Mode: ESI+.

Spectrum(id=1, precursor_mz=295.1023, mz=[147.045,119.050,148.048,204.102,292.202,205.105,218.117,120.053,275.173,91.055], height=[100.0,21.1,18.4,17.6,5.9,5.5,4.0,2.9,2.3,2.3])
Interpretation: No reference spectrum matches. Formula candidates: C12H15N4O5+, score 0.11. Observed at 3.9 min.

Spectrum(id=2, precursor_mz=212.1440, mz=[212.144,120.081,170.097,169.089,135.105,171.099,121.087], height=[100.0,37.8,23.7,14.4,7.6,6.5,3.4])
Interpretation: Tentatively N-phenyl-4-propan-2-ylaniline, CC(C)c1ccc(Nc2ccccc2)cc1 (C15H17N, [M+H]+). Observed at 6.3 min.
Structure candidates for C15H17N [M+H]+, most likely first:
0.56 N-phenyl-4-propan-2-ylaniline, CC(C)c1ccc(Nc2ccccc2)cc1
0.44 none of these
Peak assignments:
m/z 120.081 C8H10N+ (C7H8 lost)
m/z 170.097 C12H12N+ (C3H6 lost)
m/z 212.144 C15H18N+ precursor

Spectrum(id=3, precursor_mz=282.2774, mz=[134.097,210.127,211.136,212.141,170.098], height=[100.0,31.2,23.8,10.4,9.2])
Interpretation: Ion formula probably C18H36NO+. Observed at 7.5 min.

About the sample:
Source: Solanum lycopersicum
Instrument: maXis
Preparation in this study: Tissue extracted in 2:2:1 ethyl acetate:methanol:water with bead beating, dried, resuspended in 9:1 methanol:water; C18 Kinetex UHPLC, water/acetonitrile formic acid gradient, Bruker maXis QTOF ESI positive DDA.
Material: flower
Method: maXis QTOF, C18, positive mode
Data set: 3D Nightshade MaXis
Accession: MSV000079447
